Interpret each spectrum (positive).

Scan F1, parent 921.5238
strong (>30%): 79.054 [C6H7+] 81.034 [C5H5O+] 83.049 [C5H7O+] 89.060 [C4H9O2+] 95.049 [C6H7O+] 921.525 [C40H82NaO21+ (precursor)]
medium (5-30%): 91.054 [C7H7+] 93.070 [C7H9+] 95.085 [C7H11+] 105.070 [C8H9+]
Annotation: Tentatively OCCOCCOCCOCCOCCOCCOCCOCCOCCOCCOCCOCCOCCOCCOCCOCCOCCOCCOCCOCCO (C40H82O21, [M+Na]+). A better scan would help confirm this. Estimated probability 0.60. tR 209 s.
Ranked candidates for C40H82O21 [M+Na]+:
- OCCOCCOCCOCCOCCOCCOCCOCCOCCOCCOCCOCCOCCOCCOCCOCCOCCOCCOCCOCCO 60%
- not listed 40%

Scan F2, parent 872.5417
strong (>30%): 89.060 [C4H9O2+ (piece *CCOCCO)] 133.086
medium (5-30%): 87.044 [C4H7O2+] 131.070 [C6H11O3+] 177.112 [C8H17O4+ (piece *CCOCCOCCOCCO)]
Annotation: Likely OCCOCCOCCOCCOCCOCCOCCOCCOCCOCCOCCOCCOCCOCCOCCOCCOCCOCCOCCO (C38H78O20, [M+NH4]+). Likely class: Organooxygen compounds. Estimated probability 0.73. tR 205 s.
Ranked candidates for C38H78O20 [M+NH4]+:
- OCCOCCOCCOCCOCCOCCOCCOCCOCCOCCOCCOCCOCCOCCOCCOCCOCCOCCOCCO 73%
- not listed 27%

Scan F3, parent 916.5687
strong (>30%): 89.060 [C4H9O2+ (piece *CCOCCO)] 133.086
medium (5-30%): 87.044 [C4H7O2+] 131.070 [C6H11O3+] 177.112 [C8H17O4+ (piece *CCOCCOCCOCCO)]
Annotation: Likely OCCOCCOCCOCCOCCOCCOCCOCCOCCOCCOCCOCCOCCOCCOCCOCCOCCOCCOCCOCCO (C40H82O21, [M+NH4]+). Estimated probability 0.77. tR 209 s.
Ranked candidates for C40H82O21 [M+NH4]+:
- OCCOCCOCCOCCOCCOCCOCCOCCOCCOCCOCCOCCOCCOCCOCCOCCOCCOCCOCCOCCO 77%
- not listed 23%

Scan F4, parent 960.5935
strong (>30%): 89.060 [C4H9O2+ (piece *CCOCCO)] 133.086
medium (5-30%): 87.044 [C4H7O2+] 131.070 [C6H11O3+] 177.112 [C8H17O4+ (piece *CCOCCOCCOCCO)]
Annotation: Likely OCCOCCOCCOCCOCCOCCOCCOCCOCCOCCOCCOCCOCCOCCOCCOCCOCCOCCOCCOCCOCCO (C42H86O22, [M+NH4]+). Likely class: Organooxygen compounds. Estimated probability 0.77. tR 212 s.
Ranked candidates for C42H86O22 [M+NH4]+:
- OCCOCCOCCOCCOCCOCCOCCOCCOCCOCCOCCOCCOCCOCCOCCOCCOCCOCCOCCOCCOCCO 77%
- not listed 23%

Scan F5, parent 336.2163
strong (>30%): 85.028 [C4H5O2+]
medium (5-30%): 60.081 [C3H10N+] 96.044 [C5H6NO+] 105.070 [C8H9+] 144.102 [C7H14NO2+] 147.117 [C11H15+] 162.113 [C7H16NO3+] 277.142 [C16H21O4+] 295.150 336.217 [C19H30NO4+ (precursor)]
Annotation: Tentatively the lipid CAR 12:4 (C19H29NO4, [M+H]+). Estimated probability 0.62. tR 254 s.

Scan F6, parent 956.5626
strong (>30%): 87.044 [C4H7O2+] 89.060 [C4H9O2+] 133.086
medium (5-30%): 69.034 [C4H5O+] 83.049 [C5H7O+] 99.044 [C5H7O2+] 111.044 [C6H7O2+] 131.070 [C6H11O3+] 155.070 [C8H11O3+] 177.112 [C8H17O4+]
Annotation: Ion formula probably C42H86NO22+. Estimated probability 0.56. tR 206 s.
Ranked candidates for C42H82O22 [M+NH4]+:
- OCCOCCOCCOCCOCCOCCOCCOCCOCCOC1COC2C(OCCOCCOCCOCCOCCOCCOCCOCCOCCO)COC12 (in silico) 11%
- not listed 89%

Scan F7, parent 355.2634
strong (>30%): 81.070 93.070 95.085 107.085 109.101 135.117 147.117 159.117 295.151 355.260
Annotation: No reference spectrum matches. No formula scored well. By mass alone: 159.117 C12H15+, 147.117 C11H15+, 135.117 C10H15+, 109.101 C8H13+, 107.085 C8H11+, 95.085 C7H11+, 93.070 C7H9+, 81.070 C6H9+. tR 255 s.

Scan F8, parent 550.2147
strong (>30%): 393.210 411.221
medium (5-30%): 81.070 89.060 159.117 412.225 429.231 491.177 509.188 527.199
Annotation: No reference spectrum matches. No formula scored well. By mass alone: 159.117 C12H15+, 89.060 C4H9O2+, 81.070 C6H9+. tR 261 s.

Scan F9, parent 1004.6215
strong (>30%): 89.060 [C4H9O2+ (piece *CCOCCO)] 133.086
medium (5-30%): 87.044 [C4H7O2+] 131.070 [C6H11O3+] 177.112 [C8H17O4+ (piece *CCOCCOCCOCCO)]
Annotation: Likely OCCOCCOCCOCCOCCOCCOCCOCCOCCOCCOCCOCCOCCOCCOCCOCCOCCOCCOCCOCCOCCOCCO (C44H90O23, [M+NH4]+). Likely class: Organooxygen compounds. Estimated probability 0.75. tR 214 s.
Ranked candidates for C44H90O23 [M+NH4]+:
- OCCOCCOCCOCCOCCOCCOCCOCCOCCOCCOCCOCCOCCOCCOCCOCCOCCOCCOCCOCCOCCOCCO 75%
- not listed 25%

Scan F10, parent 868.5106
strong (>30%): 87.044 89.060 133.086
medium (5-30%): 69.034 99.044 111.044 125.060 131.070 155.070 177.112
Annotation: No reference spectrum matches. No formula scored well. By mass alone: 155.070 C8H11O3+, 131.070 C6H11O3+, 125.060 C7H9O2+, 111.044 C6H7O2+, 99.044 C5H7O2+, 89.060 C4H9O2+, 87.044 C4H7O2+, 69.034 C4H5O+. Often a marker: 89.060 (polyethylene glycol unit); isomers are possible. tR 200 s.

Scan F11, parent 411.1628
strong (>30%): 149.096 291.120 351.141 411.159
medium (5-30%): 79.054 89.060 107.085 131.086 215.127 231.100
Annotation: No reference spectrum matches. Formula candidates: C18H28NaO9+ (score 0.10, explains 91%). Neutral losses: C2H4O2 to 351.141, C6H12O6 to 231.100. By mass alone: 149.096 C10H13O+, 131.086 C10H11+, 107.085 C8H11+, 89.060 C4H9O2+, 79.054 C6H7+. tR 250 s.

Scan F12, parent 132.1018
strong (>30%): 86.096 [C5H12N+]
medium (5-30%): 56.965 69.070 [C5H9+] 79.018 88.023 97.028 122.019
weak (<5%): 60.045 [C2H6NO+] 88.004
Annotation: Tentatively Leucine, CC(C)CC(N)C(=O)O or a related isomer (C6H13NO2, [M+H]+). Likely class: Carboxylic acids and derivatives. Estimated probability 0.50. tR 258 s.
Ranked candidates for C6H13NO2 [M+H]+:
- Leucine, CC(C)CC(N)C(=O)O 50%
- Isoleucine, CCC(C)C(N)C(=O)O 8%
- Norleucine, CCCCC(N)C(=O)O 3%
- not listed 39%

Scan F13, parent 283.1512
strong (>30%): 89.060 [C4H9O2+] 283.151 [C13H24NaO5+ (precursor)]
medium (5-30%): 81.070 [C6H9+] 83.086 [C6H11+] 123.117 [C9H15+] 133.086 149.023 223.131 [C11H20NaO3+] 241.001 259.012
Annotation: Ion formula probably C13H24NaO5+. Estimated probability 0.83. tR 257 s.

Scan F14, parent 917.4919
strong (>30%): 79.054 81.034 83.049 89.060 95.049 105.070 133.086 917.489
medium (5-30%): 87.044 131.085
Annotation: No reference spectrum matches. No formula scored well. By mass alone: 131.085 C10H11+, 105.070 C8H9+, 89.060 C4H9O2+, 87.044 C4H7O2+, 83.049 C5H7O+, 81.034 C5H5O+, 79.054 C6H7+. Often a marker: 89.060 (polyethylene glycol unit); isomers are possible. tR 204 s.

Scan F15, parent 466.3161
strong (>30%): 76.039 [C2H6NO2+] 159.117 [C12H15+] 319.241 [C24H31+] 337.252 [C24H33O+] 355.263 [C24H35O2+] 412.285 [C26H38NO3+] 430.295 [C26H40NO4+]
medium (5-30%): 147.117 [C11H15+] 158.081 [C7H12NO3+] 161.132 [C12H17+]
Annotation: Tentatively glycohyocholic acid, CC(CCC(=O)NCC(=O)O)C1CCC2C3C(O)C(O)C4CC(O)CCC4(C)C3CCC12C (C26H43NO6, [M+H]+). Likely class: Steroids and steroid derivatives. Estimated probability 0.69. tR 260 s.
Ranked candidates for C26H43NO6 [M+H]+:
- glycohyocholic acid, CC(CCC(=O)NCC(=O)O)C1CCC2C3C(O)C(O)C4CC(O)CCC4(C)C3CCC12C 69%
- not listed 31%

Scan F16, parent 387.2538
strong (>30%): 85.029 [C4H5O2+] 89.060 133.086 147.116 [C11H15+] 351.231 [C24H31O2+] 369.242 [C24H33O3+]
medium (5-30%): 81.070 [C6H9+] 95.086 [C7H11+] 105.070 [C8H9+] 119.086 [C9H11+]
Annotation: Ion formula probably C24H35O4+. Estimated probability 0.61. tR 261 s.

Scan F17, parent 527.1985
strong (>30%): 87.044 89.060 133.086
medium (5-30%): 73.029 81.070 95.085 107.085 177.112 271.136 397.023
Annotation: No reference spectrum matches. Formula candidates: C21H35O15+ (score 0.42, explains 88%). By mass alone: 107.085 C8H11+, 95.085 C7H11+, 89.060 C4H9O2+, 87.044 C4H7O2+, 81.070 C6H9+, 73.029 C3H5O2+. Often a marker: 89.060 (polyethylene glycol unit); isomers are possible. tR 256 s.

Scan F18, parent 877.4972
strong (>30%): 81.034 [C5H5O+] 877.496 [C38H78NaO20+ (precursor)]
medium (5-30%): 79.054 [C6H7+] 81.070 [C6H9+] 83.049 [C5H7O+] 89.060 [C4H9O2+] 95.049 [C6H7O+] 105.070 [C8H9+] 131.085 [C10H11+] 133.086
Annotation: Tentatively OCCOCCOCCOCCOCCOCCOCCOCCOCCOCCOCCOCCOCCOCCOCCOCCOCCOCCOCCO (C38H78O20, [M+Na]+). Likely class: Organooxygen compounds. Another ion of the same compound would help confirm this. Estimated probability 0.68. tR 206 s.

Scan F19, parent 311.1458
strong (>30%): 251.125 [C12H20NaO4+] 311.146 [C14H24NaO6+ (precursor)]
medium (5-30%): 85.028 [C4H5O2+] 109.101 [C8H13+] 133.101 151.112 [C10H15O+] 191.104 [C10H16NaO2+]
weak (<5%): 89.060 [C4H9O2+] 252.129 288.928
Annotation: Ion formula probably C14H24NaO6+. Estimated probability 0.59. tR 259 s.

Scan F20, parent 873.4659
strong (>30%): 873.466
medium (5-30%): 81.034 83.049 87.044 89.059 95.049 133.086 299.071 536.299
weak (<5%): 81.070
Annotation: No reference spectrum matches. No formula scored well. By mass alone: 95.049 C6H7O+, 89.059 C4H9O2+, 87.044 C4H7O2+, 83.049 C5H7O+, 81.070 C6H9+, 81.034 C5H5O+. Often a marker: 89.059 (polyethylene glycol unit); isomers are possible. tR 200 s.

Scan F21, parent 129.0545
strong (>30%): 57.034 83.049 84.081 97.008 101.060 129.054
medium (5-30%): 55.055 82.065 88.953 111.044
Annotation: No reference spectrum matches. No formula scored well. Neutral losses: H2O to 111.044, CO to 101.060, CH2O2 to 83.049, C2H2O3 to 55.055. By mass alone: 111.044 C6H7O2+, 101.060 C5H9O2+, 83.049 C5H7O+, 57.034 C3H5O+, 55.055 C4H7+. tR 235 s.

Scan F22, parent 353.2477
strong (>30%): 143.107 [C8H15O2+] 293.135
medium (5-30%): 81.070 [C6H9+] 85.029 [C4H5O2+] 93.070 [C7H9+] 95.085 [C7H11+] 133.101 157.101 [C12H13+] 293.171 353.252
Annotation: Ion C24H33O2+, likely [M+H-2H2O]+ of C24H36O4; structure open. A better scan would help confirm this. Estimated probability 0.80. tR 252 s.

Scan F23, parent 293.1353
strong (>30%): 233.115 [C12H18NaO3+] 293.136 [C14H22NaO5+ (precursor)]
medium (5-30%): 81.070 [C6H9+] 93.070 [C7H9+] 95.086 [C7H11+] 107.086 [C8H11+] 150.007 151.112 [C10H15O+] 211.133 [C12H19O3+] 262.143
Annotation: Ion formula probably C14H22NaO5+. Estimated probability 0.69. tR 258 s.

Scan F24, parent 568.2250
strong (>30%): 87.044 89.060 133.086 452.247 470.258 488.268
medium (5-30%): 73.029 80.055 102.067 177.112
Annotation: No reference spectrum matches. Formula candidates: C24H44NO8P2S+ (score 0.17, explains 89%). Neutral losses: SO3 to 488.268. By mass alone: 89.060 C4H9O2+, 87.044 C4H7O2+, 73.029 C3H5O2+. Often a marker: 89.060 (polyethylene glycol unit); isomers are possible. tR 256 s.

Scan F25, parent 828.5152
strong (>30%): 89.060 [C4H9O2+ (piece *CCOCCO)] 133.086
medium (5-30%): 87.044 [C4H7O2+] 131.070 [C6H11O3+] 177.112 [C8H17O4+ (piece *CCOCCOCCOCCO)]
Annotation: Likely OCCOCCOCCOCCOCCOCCOCCOCCOCCOCCOCCOCCOCCOCCOCCOCCOCCOCCO (C36H74O19, [M+NH4]+). Likely class: Organooxygen compounds. Estimated probability 0.70. tR 202 s.
Ranked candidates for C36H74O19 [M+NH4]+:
- OCCOCCOCCOCCOCCOCCOCCOCCOCCOCCOCCOCCOCCOCCOCCOCCOCCOCCO 70%
- not listed 30%

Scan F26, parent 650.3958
strong (>30%): 87.044 [C4H7O2+]
medium (5-30%): 89.060 [C4H9O2+] 133.086
weak (<5%): 131.070 [C6H11O3+]
Annotation: Likely CC(=O)OCCOCCOCCOCCOCCOCCOCCOCCOCCOCCOCCOCCOCCO (C28H56O15, [M+NH4]+). Estimated probability 0.75. tR 205 s.
Ranked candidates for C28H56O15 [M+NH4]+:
- CC(=O)OCCOCCOCCOCCOCCOCCOCCOCCOCCOCCOCCOCCOCCO 75%
- not listed 25%

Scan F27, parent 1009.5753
strong (>30%): 79.054 [C6H7+] 81.034 [C5H5O+] 83.049 [C5H7O+] 89.060 [C4H9O2+ (piece *CCOCCO)] 91.054 [C7H7+] 93.070 [C7H9+] 95.049 [C6H7O+] 105.070 [C8H9+] 133.086
medium (5-30%): 131.085 [C10H11+]
Annotation: Likely OCCOCCOCCOCCOCCOCCOCCOCCOCCOCCOCCOCCOCCOCCOCCOCCOCCOCCOCCOCCOCCOCCO (C44H90O23, [M+Na]+). Likely class: Organooxygen compounds. Another ion of the same compound would help confirm this. Estimated probability 0.70. tR 215 s.

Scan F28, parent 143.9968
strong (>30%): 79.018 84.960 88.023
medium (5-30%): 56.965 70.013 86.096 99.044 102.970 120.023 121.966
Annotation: Likely inorganic or metal-containing ion. A better scan would help confirm this. Estimated probability 0.78. tR 260 s.

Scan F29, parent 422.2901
strong (>30%): 83.049 [C5H7O+] 119.085 [C9H11+] 143.070 [C7H11O3+] 147.117 [C11H15+] 165.127 [C11H17O+] 323.237 [C23H31O+] 351.232 [C24H31O2+] 369.242 [C24H33O3+] 387.253 [C24H35O4+]
medium (5-30%): 121.101 [C9H13+]
Annotation: Tentatively 3a-7,12-diketo-cholanic-acid, CC(CCC(=O)O)C1CCC2C3C(=O)CC4CC(O)CCC4(C)C3CC(=O)C12C or a related isomer (C24H36O5, [M+NH4]+). Likely class: Steroids and steroid derivatives. Estimated probability 0.56. tR 261 s.
Ranked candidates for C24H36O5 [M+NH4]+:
- 3a-7,12-diketo-cholanic-acid, CC(CCC(=O)O)C1CCC2C3C(=O)CC4CC(O)CCC4(C)C3CC(=O)C12C 18%
- 3alpha,11-Dihydroxy-12-oxo-5beta-chol-9(11)-en-24-oic Acid, CC(CCC(=O)O)C1CCC2C3CCC4CC(O)CCC4(C)C3=C(O)C(=O)C12C 4%
- not listed 78%

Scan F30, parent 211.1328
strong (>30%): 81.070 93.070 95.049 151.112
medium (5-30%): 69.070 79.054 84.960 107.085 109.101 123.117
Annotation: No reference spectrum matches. No formula scored well. Neutral losses: C2H4O2 to 151.112. By mass alone: 151.112 C10H15O+, 123.117 C9H15+, 109.101 C8H13+, 107.085 C8H11+, 95.049 C6H7O+, 93.070 C7H9+, 81.070 C6H9+, 79.054 C6H7+, 69.070 C5H9+. tR 261 s.

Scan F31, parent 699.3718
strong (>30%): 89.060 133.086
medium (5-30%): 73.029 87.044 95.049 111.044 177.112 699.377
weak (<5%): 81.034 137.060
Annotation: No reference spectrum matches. Formula candidates: C39H55O11+ (score 0.56, explains 94%); C32H60O14P+ (score 0.13, explains 94%). If right, neutral C39H54O11, [M+H]+. Assuming C39H55O11+: assigned ions: 137.060 C8H9O2+, 111.044 C6H7O2+, 95.049 C6H7O+, 87.044 C4H7O2+, 81.034 C5H5O+, 73.029 C3H5O2+. tR 209 s.

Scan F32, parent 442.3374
strong (>30%): 59.050 [C3H7O+] 117.091 [C6H13O2+]
medium (5-30%): 57.034 [C3H5O+] 175.133 [C9H19O3+]
Annotation: Likely PPG (7), CC(O)COC(C)COC(C)COC(C)COC(C)COC(C)COC(C)CO (C21H44O8, [M+NH4]+). Likely class: Organooxygen compounds. Estimated probability 0.86. tR 249 s.
Ranked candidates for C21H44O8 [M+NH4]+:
- PPG (7), CC(O)COC(C)COC(C)COC(C)COC(C)COC(C)COC(C)CO 86%
- CC(O)COCC(C)OCC(C)OCC(C)OCC(C)OCC(C)OCC(C)O 3%
- not listed 11%

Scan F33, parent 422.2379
strong (>30%): 83.049 [C5H7O+] 165.127 [C11H17O+] 351.232 369.242 387.253
medium (5-30%): 119.085 [C9H11+] 121.101 [C9H13+] 147.117 [C11H15+] 305.225 323.236
Annotation: Ion C19H36NO9+, likely [M+NH4]+ of C19H32O9; structure open. Estimated probability 0.81. tR 259 s.

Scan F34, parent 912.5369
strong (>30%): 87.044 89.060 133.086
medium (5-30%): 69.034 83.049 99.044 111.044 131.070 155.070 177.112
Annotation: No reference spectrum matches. No formula scored well. By mass alone: 155.070 C8H11O3+, 131.070 C6H11O3+, 111.044 C6H7O2+, 99.044 C5H7O2+, 89.060 C4H9O2+, 87.044 C4H7O2+, 83.049 C5H7O+, 69.034 C4H5O+. Often a marker: 89.060 (polyethylene glycol unit); isomers are possible. tR 204 s.

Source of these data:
Organism or sample type: Homo sapiens
Mass spectrometer: Q Exactive
Study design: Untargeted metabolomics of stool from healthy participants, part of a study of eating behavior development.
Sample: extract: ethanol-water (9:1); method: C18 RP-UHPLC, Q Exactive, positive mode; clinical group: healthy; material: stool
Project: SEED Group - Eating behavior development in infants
Keywords: Metabolomics
Repository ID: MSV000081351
